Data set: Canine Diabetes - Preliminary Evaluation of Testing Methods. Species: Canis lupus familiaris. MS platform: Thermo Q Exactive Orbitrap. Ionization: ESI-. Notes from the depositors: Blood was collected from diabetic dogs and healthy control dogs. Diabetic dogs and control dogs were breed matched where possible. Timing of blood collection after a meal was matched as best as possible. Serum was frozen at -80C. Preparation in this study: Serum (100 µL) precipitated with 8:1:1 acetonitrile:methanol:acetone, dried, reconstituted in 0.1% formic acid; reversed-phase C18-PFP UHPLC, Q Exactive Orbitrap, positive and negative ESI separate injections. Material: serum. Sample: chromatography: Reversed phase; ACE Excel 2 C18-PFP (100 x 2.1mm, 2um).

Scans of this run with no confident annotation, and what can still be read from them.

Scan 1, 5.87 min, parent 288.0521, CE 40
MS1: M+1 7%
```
84.045 999 = C4H6NO-
172.940 153
179.806 127
203.201 150
220.065 147 = C8H14NO4S- (CHNaO2 lost)
```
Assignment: Likely formula C8H15NO4S ([M-H+HCOONa]-, ion C9H15NNaO6S-). Likely class: Carboxylic acids and derivatives. This ion alone may not settle the call.

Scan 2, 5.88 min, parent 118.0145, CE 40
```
52.068 46
60.993 116 = CHO3- (C2H3NO lost)
71.050 999
72.009 193 = C2H2NO2- (CH2O2 lost)
72.053 87
72.993 831 = C2HO3- (CH3NO lost)
73.029 48
74.024 569 = C2H4NO2- (CO2 lost)
75.008 500 = C2H3O3- (HNCO lost)
92.087 99
```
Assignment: Ion formula C3H4NO4-; adduct and structure open. The spectrum may be mixed.

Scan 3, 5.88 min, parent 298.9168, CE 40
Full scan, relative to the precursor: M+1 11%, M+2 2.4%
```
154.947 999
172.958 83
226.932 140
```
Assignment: Reads as inorganic or metal-containing ion.

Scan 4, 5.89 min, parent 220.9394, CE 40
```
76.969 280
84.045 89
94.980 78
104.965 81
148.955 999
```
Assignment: Reads as inorganic or metal-containing ion.

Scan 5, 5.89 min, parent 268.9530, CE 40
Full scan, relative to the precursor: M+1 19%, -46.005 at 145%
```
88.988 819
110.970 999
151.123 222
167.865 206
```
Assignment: Reads as inorganic or metal-containing ion.

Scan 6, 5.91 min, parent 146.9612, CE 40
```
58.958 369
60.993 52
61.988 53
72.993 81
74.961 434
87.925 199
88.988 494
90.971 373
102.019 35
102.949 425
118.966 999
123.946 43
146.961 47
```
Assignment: Reads as inorganic or metal-containing ion. The spectrum may be mixed.

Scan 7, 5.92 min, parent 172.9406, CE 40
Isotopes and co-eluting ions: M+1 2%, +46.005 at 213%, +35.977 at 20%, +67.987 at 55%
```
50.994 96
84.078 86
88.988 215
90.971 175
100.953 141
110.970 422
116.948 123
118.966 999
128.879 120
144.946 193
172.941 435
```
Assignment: Reads as inorganic or metal-containing ion.

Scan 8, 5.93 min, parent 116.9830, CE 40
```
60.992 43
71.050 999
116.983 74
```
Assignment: Ion formula C3HO5-; adduct and structure open. A better scan would help confirm this. Much of the strong signal is not assigned to this ion. The spectrum may be mixed.

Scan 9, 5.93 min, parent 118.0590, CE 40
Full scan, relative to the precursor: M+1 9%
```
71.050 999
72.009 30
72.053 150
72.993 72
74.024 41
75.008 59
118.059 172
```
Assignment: Ion formula C5H9O3-; adduct and structure open. What was isolated is the M+1 isotope of that ion.

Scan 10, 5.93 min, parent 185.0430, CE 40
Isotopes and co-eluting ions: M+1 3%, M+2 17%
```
71.050 333 = C4H7O-
72.993 49 = C2HO3-
117.056 999 = C5H9O3- (CHNaO2 lost)
```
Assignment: Likely formula C5H10O3 ([M-H+HCOONa]-, ion C6H10NaO5-). This ion alone may not settle the call.

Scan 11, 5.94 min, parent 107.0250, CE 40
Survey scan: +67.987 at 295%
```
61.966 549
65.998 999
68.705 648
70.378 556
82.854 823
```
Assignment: Ion formula C5H3N2O-; adduct and structure open. A better scan would help confirm this. Much of the strong signal is not assigned to this ion.

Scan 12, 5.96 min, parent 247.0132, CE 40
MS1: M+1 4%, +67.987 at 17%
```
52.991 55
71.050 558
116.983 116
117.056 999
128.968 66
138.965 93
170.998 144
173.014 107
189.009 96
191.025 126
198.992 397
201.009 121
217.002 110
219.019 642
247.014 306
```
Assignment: Losses from the precursor: CO to 219.019, CH2O to 217.002, C2H2O3 to 173.014. No confident formula. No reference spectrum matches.

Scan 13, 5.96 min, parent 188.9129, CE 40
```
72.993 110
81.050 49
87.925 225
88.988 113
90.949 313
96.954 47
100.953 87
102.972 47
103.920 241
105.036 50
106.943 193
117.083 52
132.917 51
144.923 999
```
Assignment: Reads as inorganic or metal-containing ion.

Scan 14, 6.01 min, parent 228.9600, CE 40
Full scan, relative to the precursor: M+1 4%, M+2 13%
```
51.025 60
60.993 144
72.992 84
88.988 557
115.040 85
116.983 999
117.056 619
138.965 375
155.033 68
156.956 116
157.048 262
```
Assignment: Reads as inorganic or metal-containing ion. A better scan would help confirm this.

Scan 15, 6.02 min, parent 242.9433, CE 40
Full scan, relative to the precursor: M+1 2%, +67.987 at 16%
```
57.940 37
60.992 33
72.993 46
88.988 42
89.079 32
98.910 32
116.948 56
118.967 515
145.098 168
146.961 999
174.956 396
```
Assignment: Reads as inorganic or metal-containing ion.

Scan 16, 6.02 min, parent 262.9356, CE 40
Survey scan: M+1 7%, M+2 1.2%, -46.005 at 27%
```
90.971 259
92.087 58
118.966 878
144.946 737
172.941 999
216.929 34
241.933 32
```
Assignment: Reads as inorganic or metal-containing ion.

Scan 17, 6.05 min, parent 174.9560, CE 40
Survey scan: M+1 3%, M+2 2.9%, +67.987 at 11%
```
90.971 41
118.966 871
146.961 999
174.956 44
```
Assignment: Reads as calcium adduct ion (CaC3H3O6-).

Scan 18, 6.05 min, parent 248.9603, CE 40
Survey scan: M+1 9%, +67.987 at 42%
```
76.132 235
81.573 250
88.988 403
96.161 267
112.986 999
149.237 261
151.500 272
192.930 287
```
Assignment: Reads as inorganic or metal-containing ion.

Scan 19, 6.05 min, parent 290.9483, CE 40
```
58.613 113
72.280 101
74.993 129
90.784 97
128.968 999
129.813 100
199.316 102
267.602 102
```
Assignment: Reads as inorganic or metal-containing ion. A better scan would help confirm this.

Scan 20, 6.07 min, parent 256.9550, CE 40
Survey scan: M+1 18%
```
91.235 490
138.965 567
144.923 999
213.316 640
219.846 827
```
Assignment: Reads as inorganic or metal-containing ion. A better scan would help confirm this.

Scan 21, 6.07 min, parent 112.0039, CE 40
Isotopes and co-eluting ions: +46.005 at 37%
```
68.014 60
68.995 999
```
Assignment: Likely formula C4H3NO3 ([M-H]-, ion C4H2NO3-). Much of the strong signal is not assigned to this ion.

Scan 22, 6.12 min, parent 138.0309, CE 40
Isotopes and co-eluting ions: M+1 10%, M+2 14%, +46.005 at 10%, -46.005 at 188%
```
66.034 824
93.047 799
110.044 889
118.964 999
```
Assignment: Best ion formula, uncertain: C5H4N3O2-. Much of the strong signal is not assigned to this ion.

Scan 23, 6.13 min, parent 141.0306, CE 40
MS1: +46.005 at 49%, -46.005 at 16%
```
72.993 999 = C2HO3- (C3H4N2 lost)
74.024 645 = C2H4NO2- (C3HNO lost)
92.082 562
100.293 525
```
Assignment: Ion formula C5H5N2O3-; adduct and structure open.

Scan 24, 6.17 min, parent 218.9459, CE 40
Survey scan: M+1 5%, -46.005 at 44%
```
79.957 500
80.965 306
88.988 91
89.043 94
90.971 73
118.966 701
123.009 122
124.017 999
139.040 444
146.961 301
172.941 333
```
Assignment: Reads as inorganic or metal-containing ion. A better scan would help confirm this.

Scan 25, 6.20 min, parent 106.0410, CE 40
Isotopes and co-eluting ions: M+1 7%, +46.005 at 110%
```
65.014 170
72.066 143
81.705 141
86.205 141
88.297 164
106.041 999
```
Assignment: Ion formula C5H4N3-; adduct and structure open. A better scan would help confirm this.
